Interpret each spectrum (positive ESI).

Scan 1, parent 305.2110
msms = [(305.2117, 100, "precursor"), (273.1843, 15), (91.0547, 12, "C7H7+"), (303.3367, 12), (95.0859, 7, "C7H11+"), (81.0705, 7, "C6H9+"), (121.1014, 6, "C9H13+"), (287.2003, 6, "C19H27O2+ (loss of H2O)"), (213.2405, 6), (107.0860, 6, "C8H11+"), (149.0964, 5, "C10H13O+"), (135.1170, 5, "C10H15+"), (161.0964, 5, "C11H13O+"), (145.1015, 5, "C11H13+")]
-> Composition C19H29O3+; not identified further. Eluted at 12.5 min.

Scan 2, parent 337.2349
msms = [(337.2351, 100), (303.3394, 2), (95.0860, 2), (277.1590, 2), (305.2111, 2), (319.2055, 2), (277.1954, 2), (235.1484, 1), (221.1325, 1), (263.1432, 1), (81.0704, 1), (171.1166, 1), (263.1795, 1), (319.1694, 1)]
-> Tentative composition C18H34NaO4+. Another ion of the same compound would help confirm this. Eluted at 12.6 min.

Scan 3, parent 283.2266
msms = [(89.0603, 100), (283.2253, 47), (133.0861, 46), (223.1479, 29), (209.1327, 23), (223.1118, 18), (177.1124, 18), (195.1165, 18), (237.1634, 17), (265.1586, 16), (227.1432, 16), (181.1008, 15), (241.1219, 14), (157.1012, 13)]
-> Ion C17H31O3+, likely [M+H]+ of C17H30O3; structure open. Eluted at 12.7 min.

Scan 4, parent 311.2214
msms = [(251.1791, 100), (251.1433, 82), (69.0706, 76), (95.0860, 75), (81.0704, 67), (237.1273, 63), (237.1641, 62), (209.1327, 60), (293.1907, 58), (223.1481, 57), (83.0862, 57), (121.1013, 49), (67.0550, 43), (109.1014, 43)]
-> Tentative composition C18H31O4+. A better scan would help confirm this. Eluted at 12.7 min.

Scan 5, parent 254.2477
msms = [(254.2478, 100, "precursor"), (176.1436, 26), (198.0810, 15), (219.2108, 15, "C16H27+ (loss of H2O + NH3)"), (237.2211, 13, "C16H29O+ (loss of NH3)"), (83.0862, 11, "C6H11+"), (97.1017, 10, "C7H13+"), (149.1328, 7), (69.0706, 7, "C5H9+"), (114.0917, 6, "C6H12NO+"), (95.0861, 6, "C7H11+"), (135.1171, 5, "C10H15+"), (81.0707, 5, "C6H9+"), (109.1016, 5, "C8H13+")]
-> Composition C16H32NO+; not identified further. Eluted at 12.7 min.

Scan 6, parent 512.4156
msms = [(89.0603, 100, "C4H9O2+"), (133.0861, 70, "C6H13O3+"), (495.3888, 36), (177.1121, 28, "C8H17O4+"), (327.2015, 22, "C14H31O8+"), (71.0863, 21, "C5H11+"), (170.1176, 19, "C9H16NO2+"), (57.0707, 18, "C4H9+"), (85.1018, 16, "C6H13+"), (257.2473, 11, "C16H33O2+"), (128.1436, 10), (117.0912, 8, "C6H13O2+"), (303.3463, 8), (303.3268, 8)]
-> Tentatively Dodecylheptaglycol, CCCCCCCCCCCCOCCOCCOCCOCCOCCOCCOCCO or a related isomer (C26H54O8, [M+NH4]+). Eluted at 12.8 min.
Chance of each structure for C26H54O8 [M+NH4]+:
- 0.67 Dodecylheptaglycol, CCCCCCCCCCCCOCCOCCOCCOCCOCCOCCOCCO
- 0.33 none of these

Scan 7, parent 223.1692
msms = [(223.1692, 100, "precursor"), (95.0861, 15, "C7H11+"), (195.1171, 13), (181.1013, 11), (121.1015, 10, "C9H13+"), (208.1250, 9), (81.0705, 9, "C6H9+"), (163.1120, 8, "C11H15O+ (loss of C3H8O)"), (107.0860, 7, "C8H11+"), (187.1482, 7, "C14H19+ (loss of 2 H2O)"), (109.1016, 7, "C8H13+"), (97.0653, 7, "C6H9O+"), (93.0704, 7, "C7H9+"), (149.0962, 6, "C10H13O+ (loss of C4H10O)")]
-> Tentative composition C14H23O2+. Eluted at 12.8 min.

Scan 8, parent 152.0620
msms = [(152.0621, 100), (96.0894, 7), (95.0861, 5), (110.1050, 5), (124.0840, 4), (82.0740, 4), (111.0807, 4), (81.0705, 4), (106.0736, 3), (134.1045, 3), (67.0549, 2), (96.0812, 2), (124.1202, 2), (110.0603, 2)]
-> Formula: undetermined. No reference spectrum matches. Eluted at 12.9 min.

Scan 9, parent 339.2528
msms = [(339.2527, 100, "precursor"), (307.2266, 22, "C19H31O3+ (loss of CH4O)"), (95.0861, 18, "C7H11+"), (81.0705, 18, "C6H9+"), (109.1016, 13, "C8H13+"), (121.1014, 13, "C9H13+"), (279.1737, 12), (67.0549, 12, "C5H7+"), (69.0705, 12, "C5H9+"), (171.1168, 11, "C13H15+"), (303.3302, 11), (159.1169, 10, "C12H15+"), (211.1480, 10), (83.0861, 9, "C6H11+")]
-> Ion C20H35O4+, likely [M+H]+ of C20H34O4; structure open. Eluted at 13.0 min.
Chance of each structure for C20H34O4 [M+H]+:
- 0.12 aphidicolin, CC1(CO)C(O)CCC2(C)C1CCC1CC3CC12CCC3(O)CO
- 0.88 none of these

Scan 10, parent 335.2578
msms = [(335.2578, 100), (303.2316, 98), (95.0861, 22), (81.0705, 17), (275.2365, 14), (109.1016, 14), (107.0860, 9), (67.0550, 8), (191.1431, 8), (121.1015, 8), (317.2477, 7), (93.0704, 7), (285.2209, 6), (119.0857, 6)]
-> Composition C21H35O3+; not identified further. Eluted at 13.1 min.

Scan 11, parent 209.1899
msms = [(209.1901, 100, "precursor"), (191.1793, 8, "C14H23+ (loss of H2O)"), (97.0652, 6, "C6H9O+"), (135.1169, 6, "C10H15+ (loss of C4H10O)"), (95.0860, 5, "C7H11+"), (121.1014, 4, "C9H13+ (loss of C5H12O)"), (149.1326, 4, "C11H17+ (loss of C3H8O)"), (111.0809, 4, "C7H11O+ (loss of C7H14)"), (109.1017, 4, "C8H13+"), (69.0705, 4, "C5H9+"), (81.0705, 3, "C6H9+"), (107.0860, 3, "C8H11+"), (125.0962, 3, "C8H13O+ (loss of C6H12)"), (93.0704, 3, "C7H9+")]
-> Ion C14H25O+, likely [M+H]+ of C14H24O; structure open. Eluted at 13.1 min.

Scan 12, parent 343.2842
msms = [(119.0856, 100, "C9H11+"), (133.1011, 89, "C10H13+"), (135.1168, 87, "C10H15+"), (171.1168, 86, "C13H15+"), (303.3479, 85), (121.1013, 80, "C9H13+"), (159.1167, 80, "C12H15+"), (109.1015, 78, "C8H13+"), (325.2524, 76), (81.0704, 70, "C6H9+"), (325.2163, 70), (145.1013, 67, "C11H13+"), (107.0860, 66, "C8H11+"), (269.1529, 60)]
-> Tentative composition C20H39O4+. Eluted at 13.2 min.

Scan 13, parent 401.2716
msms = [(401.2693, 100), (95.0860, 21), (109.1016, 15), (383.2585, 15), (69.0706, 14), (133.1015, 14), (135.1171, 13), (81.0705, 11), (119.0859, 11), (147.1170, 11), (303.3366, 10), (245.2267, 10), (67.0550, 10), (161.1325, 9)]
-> Small ions: 161.1325 C12H17+, 147.1170 C11H15+, 135.1171 C10H15+, 133.1015 C10H13+, 119.0859 C9H11+, 109.1016 C8H13+, 95.0860 C7H11+, 81.0705 C6H9+. Formula: undetermined. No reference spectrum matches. Eluted at 13.2 min.

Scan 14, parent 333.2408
msms = [(333.2405, 100, "precursor"), (305.2475, 12), (277.2163, 12, "C18H29O2+ (loss of CH5NaO)"), (121.1014, 3, "C9H13+"), (95.0860, 3, "C7H11+"), (135.1170, 3, "C10H15+"), (107.0859, 2, "C8H11+"), (93.0705, 2, "C7H9+"), (149.1326, 2, "C11H17+"), (109.1015, 2, "C8H13+"), (81.0704, 2, "C6H9+"), (147.1169, 2, "C11H15+"), (315.2320, 2), (83.0862, 2, "C6H11+")]
-> Tentative composition C19H34NaO3+. Another ion of the same compound would help confirm this. Eluted at 13.3 min.

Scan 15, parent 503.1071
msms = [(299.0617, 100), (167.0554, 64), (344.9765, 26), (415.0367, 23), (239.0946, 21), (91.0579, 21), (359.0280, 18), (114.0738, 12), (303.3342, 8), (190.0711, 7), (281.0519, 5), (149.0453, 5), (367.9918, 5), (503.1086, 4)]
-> Likely siloxane background ion. Eluted at 13.5 min.

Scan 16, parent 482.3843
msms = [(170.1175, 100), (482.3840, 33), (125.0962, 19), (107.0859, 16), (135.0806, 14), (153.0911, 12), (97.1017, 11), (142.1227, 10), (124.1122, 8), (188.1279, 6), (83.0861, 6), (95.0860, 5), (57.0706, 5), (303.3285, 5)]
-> Tentative formulas, best first: C28H52NO5+ (80% of fragment height). If C28H52NO5+: fragment formulas: 188.1279 C9H18NO3+, 170.1175 C9H16NO2+, 153.0911 C9H13O2+, 142.1227 C8H16NO+, 135.0806 C9H11O+, 125.0962 C8H13O+, 124.1122 C8H14N+, 107.0859 C8H11+, 97.1017 C7H13+, 95.0860 C7H11+, 83.0861 C6H11+, 57.0706 C4H9+. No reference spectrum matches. Eluted at 13.6 min.

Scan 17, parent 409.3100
msms = [(409.3113, 100, "precursor"), (391.2993, 71), (199.1117, 53, "C14H15O+"), (265.1583, 22), (237.1275, 20, "C17H17O+"), (173.0961, 13, "C12H13O+"), (183.1169, 9, "C14H15+"), (303.3381, 9), (363.3044, 9), (251.1429, 8, "C18H19O+"), (209.1323, 7, "C16H17+"), (223.1482, 7, "C17H19+"), (213.1273, 6, "C15H17O+"), (293.1901, 5, "C21H25O+")]
-> Composition C28H41O2+; not identified further. Eluted at 13.6 min.

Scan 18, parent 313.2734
msms = [(313.2734, 100, "precursor"), (71.0862, 19, "C5H11+"), (57.0706, 18, "C4H9+"), (85.1017, 14, "C6H13+"), (95.0860, 12, "C7H11+"), (81.0705, 8, "C6H9+"), (109.1015, 7, "C8H13+"), (83.0861, 7, "C6H11+"), (57.0342, 6, "C3H5O+"), (69.0705, 5, "C5H9+"), (97.1017, 4, "C7H13+"), (257.2471, 4), (239.2367, 4, "C16H31O+ (loss of C3H6O2)"), (123.1170, 4, "C9H15+")]
-> Probably MG 16:0, C19H38O4, as [M+H-H2O]+. Eluted at 13.6 min.

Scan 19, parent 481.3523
msms = [(481.3532, 100, "precursor"), (83.0861, 41, "C6H11+"), (189.1117, 34, "C9H17O4+"), (81.0705, 22, "C6H9+"), (157.0859, 21, "C8H13O3+"), (111.0808, 20, "C7H11O+"), (123.0807, 15, "C8H11O+"), (139.0756, 13, "C8H11O2+"), (95.0861, 12, "C7H11+"), (135.1167, 12, "C10H15+"), (69.0706, 11, "C5H9+"), (97.1016, 11, "C7H13+"), (121.1013, 10, "C9H13+"), (237.2215, 10, "C16H29O+")]
-> Tentative composition C28H49O6+. Eluted at 13.9 min.

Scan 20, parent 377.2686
msms = [(289.2162, 100, "C19H29O2+ (loss of C4H8O2)"), (95.0861, 28, "C7H11+"), (345.2429, 25, "C22H33O3+ (loss of CH4O)"), (81.0705, 19, "C6H9+"), (135.1169, 17, "C10H15+"), (109.1017, 16, "C8H13+"), (303.3396, 15), (359.2949, 12), (83.0862, 11, "C6H11+"), (121.1015, 11, "C9H13+"), (377.2695, 11, "precursor"), (107.0859, 10, "C8H11+"), (123.1171, 9, "C9H15+"), (119.0857, 9, "C9H11+")]
-> Ion C23H37O4+, likely [M+H]+ of C23H36O4; structure open. Eluted at 14.1 min.

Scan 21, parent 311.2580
msms = [(311.2581, 100, "precursor"), (69.0707, 13, "C5H9+"), (83.0862, 12, "C6H11+"), (95.0861, 12, "C7H11+"), (81.0705, 11, "C6H9+"), (121.1016, 9, "C9H13+"), (97.1017, 8, "C7H13+"), (135.1170, 7, "C10H15+"), (67.0550, 7, "C5H7+"), (303.3363, 5), (109.1017, 5, "C8H13+"), (57.0344, 5, "C3H5O+"), (93.0706, 4, "C7H9+"), (55.0550, 4, "C4H7+")]
-> Ion C19H35O3+, likely [M+H-H2O]+ of C19H36O4; structure open. Eluted at 14.1 min.

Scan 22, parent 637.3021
msms = [(637.3046, 100, "precursor"), (564.2731, 52, "C34H36N4O4+•"), (605.2758, 47, "C36H37N4O5+ (loss of CH4O)"), (303.3324, 45), (545.2524, 15, "C31H35N3O6+•"), (550.2587, 14), (491.2439, 14, "C30H35O6+"), (577.2806, 11), (501.2293, 8), (546.2672, 7), (448.0764, 7), (487.2506, 6, "C32H31N4O+"), (91.0579, 6), (211.0180, 6)]
-> Ion C37H41N4O6+, likely [M+H]+ of C37H40N4O6; structure open. Class: Tetrapyrroles and derivatives. Eluted at 14.3 min.
Chance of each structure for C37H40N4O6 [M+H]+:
- 0.20 C=Cc1c2[nH]c(c1C)C=C1NC(=C3c4[nH]c(c(C)c4C(=O)C3C(=O)OC)C=c3[nH]c(c(C=O)c3CC)=C2)C(CCC(=O)OCC)C1C
- 0.11 C=Cc1c(C)c2cc3[nH]c(cc4nc(c(CC(=O)OC)c5nc(cc1[nH]2)C(C)=C5C(=O)OC)C(CCC(=O)OC)C4C)c(C)c3C=C
- 0.08 C=Cc1c(C)c2cc3nc(c(CC(=O)OC)c4nc(cc5[nH]c(cc1[nH]2)c(C)c5CC)C(C)=C4C(=O)OC)C(=CCC(=O)OC)C3C
- 0.05 C=Cc1c2[nH]c(c1C)C=C1NC(C3=C(C(=O)OC)C(=O)c4c3[nH]c(c4C)C=c3[nH]c(c(C=O)c3CC)=C2)C(CCC(=O)OCC)C1C
- 0.03 C=Cc1c2[nH]c(c1C)C=C1NC(=C3C(C(=O)OC)=C(O)c4c3[nH]c(c4C)C=c3[nH]c(c(C=O)c3CC)=C2)C(CCC(=O)OCC)C1C
- 0.53 none of these

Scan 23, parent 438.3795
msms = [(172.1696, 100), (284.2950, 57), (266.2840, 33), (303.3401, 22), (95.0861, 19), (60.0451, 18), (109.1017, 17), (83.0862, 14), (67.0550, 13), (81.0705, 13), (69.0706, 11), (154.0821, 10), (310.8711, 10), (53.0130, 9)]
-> Small ions: 172.1696 C10H22NO+, 109.1017 C8H13+, 95.0861 C7H11+, 83.0862 C6H11+, 81.0705 C6H9+. Formula: undetermined. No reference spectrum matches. Eluted at 14.3 min.

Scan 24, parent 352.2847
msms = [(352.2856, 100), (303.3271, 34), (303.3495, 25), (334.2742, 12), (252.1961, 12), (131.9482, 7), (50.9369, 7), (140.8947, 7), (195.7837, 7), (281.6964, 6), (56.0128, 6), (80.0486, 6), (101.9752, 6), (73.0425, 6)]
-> Tentative composition C21H38NO3+. Eluted at 14.5 min.

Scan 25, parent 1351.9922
msms = [(482.4569, 100, "C30H60NO3+"), (500.4676, 68, "C30H62NO4+"), (266.2844, 21, "C18H36N+"), (284.2947, 19, "C18H38NO+"), (303.3454, 15), (216.1961, 10, "C12H26NO2+"), (464.4471, 7, "C30H58NO2+"), (303.3240, 5), (658.4896, 4), (284.2786, 3), (95.0861, 3), (1115.8531, 3), (699.4849, 3), (434.9504, 2)]
-> Ion C72H139N2O20+, likely [2M+H]+ of C36H69NO10; structure open. Another ion of the same compound would help confirm this. Eluted at 14.7 min.

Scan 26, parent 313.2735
msms = [(313.2738, 100, "precursor"), (71.0863, 18, "C5H11+"), (57.0707, 18, "C4H9+"), (85.1018, 14, "C6H13+"), (95.0861, 12, "C7H11+"), (81.0705, 7, "C6H9+"), (83.0862, 6, "C6H11+"), (109.1016, 6, "C8H13+"), (57.0343, 6, "C3H5O+"), (69.0706, 4, "C5H9+"), (97.1017, 3, "C7H13+"), (123.1171, 3, "C9H15+"), (67.0550, 3, "C5H7+"), (257.2478, 3, "C16H33O2+ (loss of C3H4O)")]
-> Probably MG 16:0, C19H38O4, as [M+H-H2O]+. Eluted at 14.8 min.

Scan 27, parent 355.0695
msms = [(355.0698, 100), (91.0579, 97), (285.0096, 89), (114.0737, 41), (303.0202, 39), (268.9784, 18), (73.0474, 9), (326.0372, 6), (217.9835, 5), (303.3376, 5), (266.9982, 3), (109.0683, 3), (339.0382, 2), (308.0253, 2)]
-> Likely siloxane background ion. Eluted at 15.0 min.

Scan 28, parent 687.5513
msms = [(144.0656, 100, "C6H10NO3+"), (338.2686, 64), (126.0551, 54, "C6H8NO2+"), (350.2697, 48, "C21H36NO3+"), (84.0450, 44, "C4H6NO+"), (320.2584, 36, "C20H34NO2+"), (398.2908, 36, "C22H40NO5+"), (303.3437, 28), (669.5390, 26), (96.0449, 24, "C5H6NO+"), (380.2792, 16), (272.2576, 12), (254.2478, 12, "C16H32NO+"), (332.2577, 8)]
-> Ion C38H75N2O8+, likely [M+H]+ of C38H74N2O8; structure open. Eluted at 15.5 min.
Chance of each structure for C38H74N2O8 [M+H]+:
- 0.06 CC(C)CCCCCCCCCCC(O)CC(=O)NC1C(O)OC(CO)C(O)C1NC(=O)CC(O)CCCCCCCCCCC(C)C (in silico)
- 0.05 CCCCCCCCCCCCCC(O)CC(=O)NC1C(O)OC(CO)C(O)C1NC(=O)CC(O)CCCCCCCCCCCCC (in silico)
- 0.89 none of these

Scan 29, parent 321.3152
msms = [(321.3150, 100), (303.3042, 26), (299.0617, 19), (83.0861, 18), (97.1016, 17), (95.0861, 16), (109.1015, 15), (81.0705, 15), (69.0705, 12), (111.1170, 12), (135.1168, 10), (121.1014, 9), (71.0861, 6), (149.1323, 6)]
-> Likely siloxane background ion. Eluted at 15.5 min.

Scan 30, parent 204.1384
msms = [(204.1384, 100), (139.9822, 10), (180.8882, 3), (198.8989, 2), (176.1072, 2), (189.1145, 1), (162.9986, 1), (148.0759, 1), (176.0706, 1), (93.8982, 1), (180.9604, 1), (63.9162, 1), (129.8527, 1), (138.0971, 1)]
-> Precursor loses C2H4 to 176.1072, C4H8 to 148.0759. Formula: undetermined. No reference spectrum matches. Eluted at 16.6 min.

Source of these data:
Listed for the study as a whole: Synechococcus, environmental samples
Mass spectrometer: Orbitrap QExactive HF
Preparation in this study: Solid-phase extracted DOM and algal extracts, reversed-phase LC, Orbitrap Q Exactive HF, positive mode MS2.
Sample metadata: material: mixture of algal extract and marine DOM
Project: DOM Interlab-LCMS 2021 - lab15
